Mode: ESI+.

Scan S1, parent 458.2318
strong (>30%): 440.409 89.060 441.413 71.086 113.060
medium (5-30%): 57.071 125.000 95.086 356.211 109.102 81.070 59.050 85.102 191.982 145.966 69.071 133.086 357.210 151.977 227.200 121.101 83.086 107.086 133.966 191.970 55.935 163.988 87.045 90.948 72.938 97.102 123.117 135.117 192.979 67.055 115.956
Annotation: Fragments with one fitting formula: 135.117 C10H15+, 123.117 C9H15+, 121.101 C9H13+, 113.060 C6H9O2+, 109.102 C8H13+, 107.086 C8H11+, 97.102 C7H13+, 95.086 C7H11+, 89.060 C4H9O2+, 87.045 C4H7O2+, 85.102 C6H13+, 83.086 C6H11+, 81.070 C6H9+, 71.086 C5H11+, 69.071 C5H9+, 67.055 C5H7+, 59.050 C3H7O+, 57.071 C4H9+. Often a marker: 89.060 (polyethylene glycol unit); isomers are possible. Observed at 44.3 min.

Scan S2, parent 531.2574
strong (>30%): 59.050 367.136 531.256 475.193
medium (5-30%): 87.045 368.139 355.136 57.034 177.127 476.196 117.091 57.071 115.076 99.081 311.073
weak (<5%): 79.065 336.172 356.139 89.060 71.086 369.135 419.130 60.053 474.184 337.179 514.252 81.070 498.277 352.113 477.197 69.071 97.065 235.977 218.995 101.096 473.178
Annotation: Fragments with one fitting formula: 117.091 C6H13O2+, 115.076 C6H11O2+, 99.081 C6H11O+, 87.045 C4H7O2+, 59.050 C3H7O+, 57.071 C4H9+, 57.034 C3H5O+. Observed at 44.5 min.

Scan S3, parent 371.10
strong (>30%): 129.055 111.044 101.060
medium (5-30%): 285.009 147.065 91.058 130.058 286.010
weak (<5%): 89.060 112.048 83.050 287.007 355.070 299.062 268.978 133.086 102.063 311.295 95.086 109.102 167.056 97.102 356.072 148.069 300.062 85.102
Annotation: Fragments with one fitting formula: 111.044 C6H7O2+, 101.060 C5H9O2+. Observed at 44.6 min.

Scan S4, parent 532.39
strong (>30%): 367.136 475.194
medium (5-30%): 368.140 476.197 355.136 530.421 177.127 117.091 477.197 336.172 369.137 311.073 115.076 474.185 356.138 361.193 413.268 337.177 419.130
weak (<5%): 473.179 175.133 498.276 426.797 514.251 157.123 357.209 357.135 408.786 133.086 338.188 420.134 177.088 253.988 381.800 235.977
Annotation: Fragments with one fitting formula: 117.091 C6H13O2+, 115.076 C6H11O2+. Observed at 44.6 min.

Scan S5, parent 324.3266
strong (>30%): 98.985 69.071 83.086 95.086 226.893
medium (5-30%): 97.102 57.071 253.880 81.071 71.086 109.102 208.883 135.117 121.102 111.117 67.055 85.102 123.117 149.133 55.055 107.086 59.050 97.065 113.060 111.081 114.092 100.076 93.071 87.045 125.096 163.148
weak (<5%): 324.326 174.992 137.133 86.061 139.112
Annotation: Fragments with one fitting formula: 123.117 C9H15+, 121.102 C9H13+, 114.092 C6H12NO+, 113.060 C6H9O2+, 111.117 C8H15+, 111.081 C7H11O+, 109.102 C8H13+, 107.086 C8H11+, 100.076 C5H10NO+, 97.102 C7H13+, 97.065 C6H9O+, 95.086 C7H11+, 93.071 C7H9+, 87.045 C4H7O2+, 85.102 C6H13+, 83.086 C6H11+, 81.071 C6H9+, 71.086 C5H11+, 69.071 C5H9+, 67.055 C5H7+, 59.050 C3H7O+, 57.071 C4H9+, 55.055 C4H7+. Observed at 44.2 min.

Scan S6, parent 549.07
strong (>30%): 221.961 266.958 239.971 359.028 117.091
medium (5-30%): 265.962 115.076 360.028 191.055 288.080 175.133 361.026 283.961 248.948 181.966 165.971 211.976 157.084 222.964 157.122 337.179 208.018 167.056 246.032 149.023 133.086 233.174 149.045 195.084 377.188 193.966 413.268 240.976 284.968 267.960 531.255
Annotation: Fragments with one fitting formula: 117.091 C6H13O2+, 115.076 C6H11O2+. Observed at 44.3 min.

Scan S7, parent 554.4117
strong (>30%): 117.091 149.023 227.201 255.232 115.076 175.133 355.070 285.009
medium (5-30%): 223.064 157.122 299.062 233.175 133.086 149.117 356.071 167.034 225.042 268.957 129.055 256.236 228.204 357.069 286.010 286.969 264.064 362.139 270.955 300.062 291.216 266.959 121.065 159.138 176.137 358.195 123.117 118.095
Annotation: Fragments with one fitting formula: 129.055 C6H9O3+, 123.117 C9H15+, 121.065 C8H9O+, 117.091 C6H13O2+, 115.076 C6H11O2+. Observed at 44.6 min.

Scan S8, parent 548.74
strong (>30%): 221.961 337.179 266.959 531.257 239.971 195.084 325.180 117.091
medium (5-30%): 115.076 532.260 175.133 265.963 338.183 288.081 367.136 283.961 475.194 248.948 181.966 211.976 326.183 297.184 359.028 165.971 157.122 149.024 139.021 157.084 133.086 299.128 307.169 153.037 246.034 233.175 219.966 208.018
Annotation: Fragments with one fitting formula: 117.091 C6H13O2+, 115.076 C6H11O2+. Observed at 44.4 min.

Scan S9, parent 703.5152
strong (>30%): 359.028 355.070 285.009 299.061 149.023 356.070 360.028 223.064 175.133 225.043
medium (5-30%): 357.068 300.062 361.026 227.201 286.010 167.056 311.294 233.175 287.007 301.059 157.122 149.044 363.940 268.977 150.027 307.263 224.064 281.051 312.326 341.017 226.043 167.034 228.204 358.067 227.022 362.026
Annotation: Reads as siloxane background ion. (p = 0.95). Observed at 44.7 min.

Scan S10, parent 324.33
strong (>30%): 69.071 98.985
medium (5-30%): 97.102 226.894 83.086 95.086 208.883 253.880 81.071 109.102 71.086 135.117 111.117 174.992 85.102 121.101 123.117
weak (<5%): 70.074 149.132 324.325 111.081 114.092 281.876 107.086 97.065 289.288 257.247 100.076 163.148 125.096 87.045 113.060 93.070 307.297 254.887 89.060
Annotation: Fragments with one fitting formula: 123.117 C9H15+, 121.101 C9H13+, 111.117 C8H15+, 109.102 C8H13+, 97.102 C7H13+, 95.086 C7H11+, 85.102 C6H13+, 83.086 C6H11+, 81.071 C6H9+, 71.086 C5H11+, 69.071 C5H9+. Observed at 44.6 min.

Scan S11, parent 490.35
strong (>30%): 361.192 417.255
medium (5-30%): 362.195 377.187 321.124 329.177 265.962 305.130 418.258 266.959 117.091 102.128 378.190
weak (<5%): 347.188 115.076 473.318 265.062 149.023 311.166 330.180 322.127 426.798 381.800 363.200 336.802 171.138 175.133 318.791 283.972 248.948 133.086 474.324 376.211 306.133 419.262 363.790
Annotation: Fragments with one fitting formula: 117.091 C6H13O2+, 102.128 C6H16N+. Observed at 44.7 min.

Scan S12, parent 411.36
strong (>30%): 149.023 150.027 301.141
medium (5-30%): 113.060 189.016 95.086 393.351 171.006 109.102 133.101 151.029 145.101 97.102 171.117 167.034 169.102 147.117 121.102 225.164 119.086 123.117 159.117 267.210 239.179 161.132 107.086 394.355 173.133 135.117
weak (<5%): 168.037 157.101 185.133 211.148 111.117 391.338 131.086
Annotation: Fragments with one fitting formula: 171.117 C13H15+, 169.102 C13H13+, 123.117 C9H15+, 121.102 C9H13+, 119.086 C9H11+, 113.060 C6H9O2+, 109.102 C8H13+, 107.086 C8H11+, 97.102 C7H13+, 95.086 C7H11+. Observed at 44.5 min.

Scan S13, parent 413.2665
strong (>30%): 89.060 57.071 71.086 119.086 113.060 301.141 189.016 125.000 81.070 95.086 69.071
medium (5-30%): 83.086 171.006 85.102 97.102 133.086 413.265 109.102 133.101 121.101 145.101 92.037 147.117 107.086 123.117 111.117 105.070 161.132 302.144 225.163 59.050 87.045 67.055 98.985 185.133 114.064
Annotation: Fragments with one fitting formula: 147.117 C11H15+, 121.101 C9H13+, 119.086 C9H11+, 113.060 C6H9O2+, 111.117 C8H15+, 109.102 C8H13+, 107.086 C8H11+, 105.070 C8H9+, 97.102 C7H13+, 95.086 C7H11+, 89.060 C4H9O2+, 87.045 C4H7O2+, 85.102 C6H13+, 83.086 C6H11+, 81.070 C6H9+, 71.086 C5H11+, 69.071 C5H9+, 67.055 C5H7+, 59.050 C3H7O+, 57.071 C4H9+. Often a marker: 89.060 (polyethylene glycol unit); isomers are possible. Observed at 44.7 min.

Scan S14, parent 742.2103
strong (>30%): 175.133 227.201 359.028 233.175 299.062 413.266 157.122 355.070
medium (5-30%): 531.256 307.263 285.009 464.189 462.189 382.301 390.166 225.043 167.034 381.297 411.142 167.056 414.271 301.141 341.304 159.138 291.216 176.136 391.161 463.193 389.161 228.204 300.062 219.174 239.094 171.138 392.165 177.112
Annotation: Reads as siloxane background ion. (p = 0.95). Observed at 44.8 min.

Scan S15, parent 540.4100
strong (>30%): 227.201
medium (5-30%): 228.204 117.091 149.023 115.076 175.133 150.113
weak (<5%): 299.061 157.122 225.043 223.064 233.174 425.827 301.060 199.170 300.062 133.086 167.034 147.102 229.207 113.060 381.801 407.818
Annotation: Fragments with one fitting formula: 117.091 C6H13O2+, 115.076 C6H11O2+. Observed at 44.7 min.

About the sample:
Species: Theonella swinhoei
Instrument: Q Exactive
Preparation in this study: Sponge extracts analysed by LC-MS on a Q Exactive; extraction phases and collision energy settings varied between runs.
Study design: Extracts of Theonella swinhoei (white chemotype) sponges from Israel and Japan were analysed by LC-MS to study production of theonellamide peptides. Runs cover whole sponge, separated cell fractions and different extraction or acquisition settings.
Data set: Theonella swinhoei (white chemotype)
Repository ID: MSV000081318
